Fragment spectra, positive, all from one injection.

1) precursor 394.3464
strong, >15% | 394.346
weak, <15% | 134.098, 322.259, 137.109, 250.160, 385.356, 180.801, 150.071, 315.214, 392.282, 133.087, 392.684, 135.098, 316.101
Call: Ion formula probably C28H44N+. Eluted at 632 s.

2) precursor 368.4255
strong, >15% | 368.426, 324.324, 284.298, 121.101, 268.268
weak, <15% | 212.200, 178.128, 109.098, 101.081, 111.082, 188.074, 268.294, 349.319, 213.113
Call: Ion formula probably C25H54N+. Some main peaks are unassigned, so the spectrum may be mixed. Eluted at 638 s.

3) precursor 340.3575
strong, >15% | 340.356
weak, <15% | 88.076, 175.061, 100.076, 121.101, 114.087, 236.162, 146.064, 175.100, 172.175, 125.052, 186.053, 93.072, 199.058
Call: Ion formula probably C22H46NO+. This scan alone may not settle the call. Eluted at 640 s.

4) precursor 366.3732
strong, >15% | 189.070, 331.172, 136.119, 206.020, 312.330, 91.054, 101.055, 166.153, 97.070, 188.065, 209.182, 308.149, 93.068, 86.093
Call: Ion formula probably C24H48NO+. This scan alone may not settle the call. Some main peaks are unassigned, so the spectrum may be mixed. Eluted at 641 s.

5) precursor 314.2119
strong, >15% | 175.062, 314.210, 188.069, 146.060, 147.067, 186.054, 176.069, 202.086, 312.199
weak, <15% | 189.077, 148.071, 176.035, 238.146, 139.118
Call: Reads as metal adduct ion. Estimated probability 0.77. Eluted at 641 s.

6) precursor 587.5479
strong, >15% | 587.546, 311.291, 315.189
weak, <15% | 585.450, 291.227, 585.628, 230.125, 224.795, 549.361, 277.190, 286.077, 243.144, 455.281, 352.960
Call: The ion is C36H72N2NaO2+. Another ion of the same compound would help confirm this. Eluted at 648 s.

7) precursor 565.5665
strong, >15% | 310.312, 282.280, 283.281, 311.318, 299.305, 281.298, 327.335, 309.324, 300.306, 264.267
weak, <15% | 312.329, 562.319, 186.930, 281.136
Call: Ion formula probably C36H73N2O2+. Estimated probability 0.57. Eluted at 650 s.
Peak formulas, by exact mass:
264.267: C18H34N+
281.298: C18H37N2+
282.280: C18H36NO+
299.305: C18H39N2O+
309.324: C20H41N2+
310.312: C20H40NO+
327.335: C20H43N2O+
Structure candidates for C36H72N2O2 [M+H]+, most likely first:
29% N-[2-(hexadecanoylamino)ethyl]octadecanamide, CCCCCCCCCCCCCCCCCC(=O)NCCNC(=O)CCCCCCCCCCCCCCC
6% N-[4-(hexadecanoylamino)butyl]hexadecanamide, CCCCCCCCCCCCCCCC(=O)NCCCCNC(=O)CCCCCCCCCCCCCCC
65% other

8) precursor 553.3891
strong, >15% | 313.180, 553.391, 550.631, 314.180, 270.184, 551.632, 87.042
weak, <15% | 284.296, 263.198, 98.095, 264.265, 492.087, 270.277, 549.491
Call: Tentatively vitamin e succinate, Cc1c(C)c2c(c(C)c1OC(=O)CCC(=O)O)CCC(C)(CCCC(C)CCCC(C)CCCC(C)C)O2 or a related isomer (C33H54O5, [M+Na]+). This scan alone may not settle the call. Estimated probability 0.58. Eluted at 652 s.
Peak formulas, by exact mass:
263.198: C15H28NaO2+
553.391: C33H54NaO5+ precursor
Structure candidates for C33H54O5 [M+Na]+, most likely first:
58% vitamin e succinate, Cc1c(C)c2c(c(C)c1OC(=O)CCC(=O)O)CCC(C)(CCCC(C)CCCC(C)CCCC(C)C)O2
42% other

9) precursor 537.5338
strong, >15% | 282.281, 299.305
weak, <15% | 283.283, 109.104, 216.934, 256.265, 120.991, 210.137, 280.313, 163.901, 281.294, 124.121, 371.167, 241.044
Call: Likely formula C34H68N2O2 ([M+H]+, ion C34H69N2O2+). This scan alone may not settle the call. Estimated probability 0.75. Eluted at 661 s.
Peak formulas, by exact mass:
256.265: C16H34NO+
281.294: C18H37N2+
282.281: C18H36NO+
299.305: C18H39N2O+
Structure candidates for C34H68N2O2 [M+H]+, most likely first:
15% N-[2-(hexadecanoylamino)ethyl]hexadecanamide, CCCCCCCCCCCCCCCC(=O)NCCNC(=O)CCCCCCCCCCCCCCC
3% 2-hexyl-N-[2-(2-hexyldecanoylamino)ethyl]decanamide, CCCCCCCCC(CCCCCC)C(=O)NCCNC(=O)C(CCCCCC)CCCCCCCC
82% other

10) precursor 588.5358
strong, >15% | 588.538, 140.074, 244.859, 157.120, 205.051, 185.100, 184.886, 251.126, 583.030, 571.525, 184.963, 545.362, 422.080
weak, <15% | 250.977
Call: Ion formula probably C36H71NNaO3+. Another ion of the same compound would help confirm this. Eluted at 663 s.

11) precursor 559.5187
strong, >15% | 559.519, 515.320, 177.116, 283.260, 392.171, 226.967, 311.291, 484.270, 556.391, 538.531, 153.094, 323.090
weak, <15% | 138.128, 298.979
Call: Ion formula probably C34H68N2NaO2+. Another ion of the same compound would help confirm this. Eluted at 665 s.

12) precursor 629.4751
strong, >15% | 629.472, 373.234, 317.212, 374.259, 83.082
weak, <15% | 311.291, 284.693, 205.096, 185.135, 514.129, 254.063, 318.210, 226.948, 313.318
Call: Ion formula probably C37H66NaO6+. This scan alone may not settle the call. Some main peaks are unassigned, so the spectrum may be mixed. Eluted at 676 s.

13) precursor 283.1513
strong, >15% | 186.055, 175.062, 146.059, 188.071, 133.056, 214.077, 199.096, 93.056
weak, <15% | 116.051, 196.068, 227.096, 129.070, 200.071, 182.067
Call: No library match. Formula: undetermined. Low-mass fragments fit 129.070 C10H9+. Eluted at 687 s.

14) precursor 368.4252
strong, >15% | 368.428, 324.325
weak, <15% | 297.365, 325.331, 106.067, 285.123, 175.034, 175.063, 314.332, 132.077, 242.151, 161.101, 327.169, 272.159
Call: Ion formula probably C25H54N+. This scan alone may not settle the call. Eluted at 688 s.

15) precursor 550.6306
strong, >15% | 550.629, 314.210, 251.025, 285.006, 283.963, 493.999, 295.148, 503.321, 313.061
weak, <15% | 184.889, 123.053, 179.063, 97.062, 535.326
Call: Ion formula probably C38H80N+. This scan alone may not settle the call. Some main peaks are unassigned, so the spectrum may be mixed. Eluted at 703 s.

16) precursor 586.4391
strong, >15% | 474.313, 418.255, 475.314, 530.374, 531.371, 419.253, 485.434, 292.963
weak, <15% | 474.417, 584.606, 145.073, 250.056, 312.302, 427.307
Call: Ion formula probably C38H56N3O2+. This scan alone may not settle the call. Some main peaks are unassigned, so the spectrum may be mixed. Eluted at 703 s.

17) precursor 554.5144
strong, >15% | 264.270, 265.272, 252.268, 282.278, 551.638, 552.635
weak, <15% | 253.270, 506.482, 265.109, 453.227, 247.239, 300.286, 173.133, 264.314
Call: Probably Cer 34:1;O3, C34H67NO4, as [M+H]+. Eluted at 710 s.

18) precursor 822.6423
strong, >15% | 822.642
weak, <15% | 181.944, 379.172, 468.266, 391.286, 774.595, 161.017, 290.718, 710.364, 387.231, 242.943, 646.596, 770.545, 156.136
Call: Ion formula probably C46H89NNaO9+. Another ion of the same compound would help confirm this. Eluted at 717 s.

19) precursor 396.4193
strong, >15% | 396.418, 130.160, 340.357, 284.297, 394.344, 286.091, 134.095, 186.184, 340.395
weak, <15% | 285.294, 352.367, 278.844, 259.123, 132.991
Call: Ion formula probably C26H54NO+. Eluted at 724 s.

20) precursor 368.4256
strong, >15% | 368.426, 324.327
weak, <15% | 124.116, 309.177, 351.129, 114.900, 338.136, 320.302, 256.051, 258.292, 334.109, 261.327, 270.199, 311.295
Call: Ion formula probably C25H54N+. This scan alone may not settle the call. Eluted at 751 s.

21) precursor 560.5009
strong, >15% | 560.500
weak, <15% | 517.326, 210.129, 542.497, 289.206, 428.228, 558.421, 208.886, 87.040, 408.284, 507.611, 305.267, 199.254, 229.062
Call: The ion is C34H67NNaO3+. Another ion of the same compound would help confirm this. Eluted at 752 s.

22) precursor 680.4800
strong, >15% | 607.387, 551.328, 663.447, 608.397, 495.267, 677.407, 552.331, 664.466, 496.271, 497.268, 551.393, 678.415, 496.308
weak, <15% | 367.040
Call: [M+NH4]+ of C42H63O4P; best candidate, uncertain: Tris(2,4-di-tert-butylphenyl)phosphate, CC(C)(C)c1ccc(OP(=O)(Oc2ccc(C(C)(C)C)cc2C(C)(C)C)Oc2ccc(C(C)(C)C)cc2C(C)(C)C)c(C(C)(C)C)c1. Estimated probability 0.67. Eluted at 772 s.
Peak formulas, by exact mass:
495.267: C30H40O4P+
551.328: C34H48O4P+
607.387: C38H56O4P+
Structure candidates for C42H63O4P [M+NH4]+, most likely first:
67% Tris(2,4-di-tert-butylphenyl)phosphate, CC(C)(C)c1ccc(OP(=O)(Oc2ccc(C(C)(C)C)cc2C(C)(C)C)Oc2ccc(C(C)(C)C)cc2C(C)(C)C)c(C(C)(C)C)c1
33% other

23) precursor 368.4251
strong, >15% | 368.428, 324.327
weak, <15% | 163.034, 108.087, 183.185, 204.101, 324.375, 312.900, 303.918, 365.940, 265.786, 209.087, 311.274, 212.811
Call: Ion formula probably C25H54N+. This scan alone may not settle the call. Eluted at 783 s.

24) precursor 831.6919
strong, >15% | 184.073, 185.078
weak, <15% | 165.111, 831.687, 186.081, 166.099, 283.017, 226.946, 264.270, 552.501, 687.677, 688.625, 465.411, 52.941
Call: Ion formula probably C47H96N2O7P+. This scan alone may not settle the call. Estimated probability 0.73. Eluted at 793 s.
Peak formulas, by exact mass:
165.111: C7H17O4+
184.073: C5H15NO4P+
264.270: C18H34N+
552.501: C34H66NO4+
688.625: C44H82NO4+
831.687: C47H96N2O7P+ precursor

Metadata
Study organism: Homo sapiens
MS platform: maXis
Preparation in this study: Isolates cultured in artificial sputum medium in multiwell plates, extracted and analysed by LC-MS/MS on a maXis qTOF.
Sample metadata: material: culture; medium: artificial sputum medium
Dataset: CF Strains ASM Media
Accession: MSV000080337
